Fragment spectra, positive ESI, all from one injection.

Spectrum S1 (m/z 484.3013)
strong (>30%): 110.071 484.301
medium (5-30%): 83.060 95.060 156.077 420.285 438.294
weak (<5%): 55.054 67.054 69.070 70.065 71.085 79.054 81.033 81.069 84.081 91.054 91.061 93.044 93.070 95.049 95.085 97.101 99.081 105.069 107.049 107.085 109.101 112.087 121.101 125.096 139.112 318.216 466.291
C24H42N3O7+; most likely C24H41N3O7 as [M+H]+. No structure assigned. Likely class: Carboxylic acids and derivatives. A better scan would help confirm this. tR 4.6 min.

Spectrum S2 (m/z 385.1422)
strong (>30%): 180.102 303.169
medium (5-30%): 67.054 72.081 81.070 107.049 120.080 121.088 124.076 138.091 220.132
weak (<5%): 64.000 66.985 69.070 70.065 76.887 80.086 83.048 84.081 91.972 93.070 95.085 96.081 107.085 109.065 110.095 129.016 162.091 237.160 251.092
Ranked ion formulas (unconfirmed): C17H25N2O6S+ 0.66. The first would be C17H24N2O6S as [M+H]+. Assuming C17H25N2O6S+: fragment formulas: 303.169 C17H23N2O3+, 180.102 C10H14NO2+, 124.076 C7H10NO+. tR 4.6 min.

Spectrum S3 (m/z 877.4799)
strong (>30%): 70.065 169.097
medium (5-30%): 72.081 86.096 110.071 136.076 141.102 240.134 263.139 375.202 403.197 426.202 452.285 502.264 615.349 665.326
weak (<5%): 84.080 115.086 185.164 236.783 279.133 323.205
Assigned ions: 240.134 C11H18N3O3+, 169.097 C8H13N2O2+, 141.102 C7H13N2O+, 70.065 C4H8N+. C45H65N8O10+; most likely C45H64N8O10 as [M+H]+. No structure assigned. tR 4.6 min.

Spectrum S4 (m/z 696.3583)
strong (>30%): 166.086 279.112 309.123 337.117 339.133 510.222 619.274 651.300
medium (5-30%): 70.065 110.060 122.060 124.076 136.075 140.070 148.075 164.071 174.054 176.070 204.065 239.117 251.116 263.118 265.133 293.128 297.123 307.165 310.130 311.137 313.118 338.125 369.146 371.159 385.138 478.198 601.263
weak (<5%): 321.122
Losses from the precursor: C2H7N to 651.300. Small ions: 140.070 C7H10NO2+, 136.075 C8H10NO+, 124.076 C7H10NO+, 122.060 C7H8NO+, 110.060 C6H8NO+. tR 4.6 min.

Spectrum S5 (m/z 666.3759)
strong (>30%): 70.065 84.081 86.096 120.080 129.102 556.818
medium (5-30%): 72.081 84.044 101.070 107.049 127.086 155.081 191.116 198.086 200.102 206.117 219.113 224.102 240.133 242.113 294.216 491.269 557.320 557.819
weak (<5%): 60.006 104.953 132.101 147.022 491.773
Small ions: 129.102 C6H13N2O+, 120.080 C8H10N+, 86.096 C5H12N+, 84.081 C5H10N+, 70.065 C4H8N+. Commonly read as 120.080 (phenylalanine immonium), 86.096 (leucine or isoleucine immonium), 84.081 (lysine or pipecolate immonium), though other structures fit. tR 4.5 min.

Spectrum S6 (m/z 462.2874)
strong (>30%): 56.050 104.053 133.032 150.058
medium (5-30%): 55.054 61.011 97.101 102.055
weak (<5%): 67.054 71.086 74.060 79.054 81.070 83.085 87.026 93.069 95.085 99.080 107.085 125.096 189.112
Assigned ions: 150.058 C5H12NO2S+, 133.032 C5H9O2S+, 104.053 C4H10NS+, 102.055 C4H8NO2+, 61.011 C2H5S+, 56.050 C3H6N+. Tentative composition C23H44NO6S+. tR 4.6 min.

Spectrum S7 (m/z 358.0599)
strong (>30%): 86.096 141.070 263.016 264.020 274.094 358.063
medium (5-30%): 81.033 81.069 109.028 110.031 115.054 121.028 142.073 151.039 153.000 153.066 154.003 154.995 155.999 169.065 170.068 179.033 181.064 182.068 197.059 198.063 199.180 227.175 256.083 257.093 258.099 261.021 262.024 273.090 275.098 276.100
Likely metal adduct ion. tR 4.5 min.

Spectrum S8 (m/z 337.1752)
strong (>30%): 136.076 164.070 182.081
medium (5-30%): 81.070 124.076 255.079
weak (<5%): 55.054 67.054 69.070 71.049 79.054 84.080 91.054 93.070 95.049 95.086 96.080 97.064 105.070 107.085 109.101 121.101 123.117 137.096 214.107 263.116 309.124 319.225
Tentative composition C17H25N2O5+. This ion alone may not settle the call. tR 4.5 min.

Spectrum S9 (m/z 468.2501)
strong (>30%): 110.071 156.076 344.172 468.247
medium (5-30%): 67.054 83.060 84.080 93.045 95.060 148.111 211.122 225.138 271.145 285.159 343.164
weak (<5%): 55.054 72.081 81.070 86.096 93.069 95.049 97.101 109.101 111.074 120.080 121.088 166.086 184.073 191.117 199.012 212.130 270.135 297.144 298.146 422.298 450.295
Small ions: 156.076 C6H10N3O2+, 148.111 C10H14N+, 110.071 C5H8N3+, 95.060 C5H7N2+, 84.080 C5H10N+. Commonly read as 110.071 (histidine immonium), though other structures fit. tR 4.6 min.

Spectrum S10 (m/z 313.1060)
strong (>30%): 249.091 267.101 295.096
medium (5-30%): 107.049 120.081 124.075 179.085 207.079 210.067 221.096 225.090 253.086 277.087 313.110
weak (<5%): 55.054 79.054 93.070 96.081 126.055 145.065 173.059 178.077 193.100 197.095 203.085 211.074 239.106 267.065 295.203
Losses from the precursor: H2O to 295.096, CH2O2 to 267.101, C2H4O2 to 253.086, CH2O2 + H2O to 249.091. Ranked ion formulas (unconfirmed): C18H17O5+ 0.87; C10H21N2O7S+ 0.13. The first would be C18H16O5 as [M+H]+. Assuming C18H17O5+: peaks explained: 295.096 C18H15O4+, 267.101 C17H15O3+, 249.091 C17H13O2+. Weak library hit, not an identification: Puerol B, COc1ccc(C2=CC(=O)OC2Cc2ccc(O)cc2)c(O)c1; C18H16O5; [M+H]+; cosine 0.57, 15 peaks. tR 4.5 min.

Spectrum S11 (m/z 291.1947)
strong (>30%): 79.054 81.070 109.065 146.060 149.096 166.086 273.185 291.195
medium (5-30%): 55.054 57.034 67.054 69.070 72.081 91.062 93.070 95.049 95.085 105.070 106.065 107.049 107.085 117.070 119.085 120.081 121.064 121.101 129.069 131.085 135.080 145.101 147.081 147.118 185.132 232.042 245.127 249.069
Losses from the precursor: H2O to 273.185. Small ions: 149.096 C10H13O+, 109.065 C7H9O+, 93.070 C7H9+, 81.070 C6H9+, 79.054 C6H7+. tR 4.7 min.

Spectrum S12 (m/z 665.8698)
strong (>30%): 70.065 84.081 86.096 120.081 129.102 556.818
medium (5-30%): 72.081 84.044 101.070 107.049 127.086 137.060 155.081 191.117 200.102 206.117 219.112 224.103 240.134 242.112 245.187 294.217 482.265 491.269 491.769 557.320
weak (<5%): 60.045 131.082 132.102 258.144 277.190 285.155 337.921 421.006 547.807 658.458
Small ions: 129.102 C6H13N2O+, 120.081 C8H10N+, 86.096 C5H12N+, 84.081 C5H10N+, 70.065 C4H8N+. Commonly read as 120.081 (phenylalanine immonium), 86.096 (leucine or isoleucine immonium), 84.081 (lysine or pipecolate immonium), though other structures fit. tR 4.5 min.

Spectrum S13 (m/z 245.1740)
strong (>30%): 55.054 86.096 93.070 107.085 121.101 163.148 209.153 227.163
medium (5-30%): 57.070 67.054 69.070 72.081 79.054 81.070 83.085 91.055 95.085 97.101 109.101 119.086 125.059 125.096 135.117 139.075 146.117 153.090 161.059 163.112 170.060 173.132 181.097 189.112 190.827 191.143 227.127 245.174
Losses from the precursor: H2O to 227.163, 2 H2O to 209.153, 3 H2O to 191.143, C4H8 to 189.112. Small ions: 125.096 C8H13O+, 86.096 C5H12N+, 83.085 C6H11+, 81.070 C6H9+, 55.054 C4H7+. Commonly read as 86.096 (leucine or isoleucine immonium), though other structures fit. tR 4.5 min.

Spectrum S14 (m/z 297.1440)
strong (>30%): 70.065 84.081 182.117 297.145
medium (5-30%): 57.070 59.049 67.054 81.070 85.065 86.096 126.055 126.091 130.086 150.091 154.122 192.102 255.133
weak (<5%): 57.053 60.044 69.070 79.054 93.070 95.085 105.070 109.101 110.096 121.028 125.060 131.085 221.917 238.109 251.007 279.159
Peaks explained: 192.102 C11H14NO2+, 182.117 C10H16NO2+, 154.122 C9H16NO+, 126.055 C6H8NO2+, 84.081 C5H10N+, 70.065 C4H8N+. Tentative composition C14H21N2O5+. tR 4.6 min.

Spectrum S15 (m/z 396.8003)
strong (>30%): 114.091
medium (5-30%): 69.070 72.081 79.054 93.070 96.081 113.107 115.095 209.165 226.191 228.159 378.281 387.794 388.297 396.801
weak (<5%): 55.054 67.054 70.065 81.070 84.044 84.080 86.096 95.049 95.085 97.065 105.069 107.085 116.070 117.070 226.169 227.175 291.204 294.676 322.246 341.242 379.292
Small ions: 114.091 C6H12NO+, 113.107 C6H13N2+, 96.081 C6H10N+, 72.081 C4H10N+, 69.070 C5H9+. tR 4.6 min.

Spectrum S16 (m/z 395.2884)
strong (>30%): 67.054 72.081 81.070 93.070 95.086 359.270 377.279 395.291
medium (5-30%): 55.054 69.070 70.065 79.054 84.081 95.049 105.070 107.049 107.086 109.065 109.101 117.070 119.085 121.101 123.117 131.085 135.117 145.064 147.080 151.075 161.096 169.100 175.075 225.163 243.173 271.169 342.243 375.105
Losses from the precursor: H2O to 377.279. C22H39N2O4+; most likely C22H38N2O4 as [M+H]+. No structure assigned. A better scan would help confirm this. tR 4.6 min.

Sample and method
Organism or sample type: Mus musculus
Mass spectrometer: Q Exactive
Material: feces
Genotype: heterozygous Baat knockout
Extract: 70% methanol
Title: BAAT knockout mouse metabolome
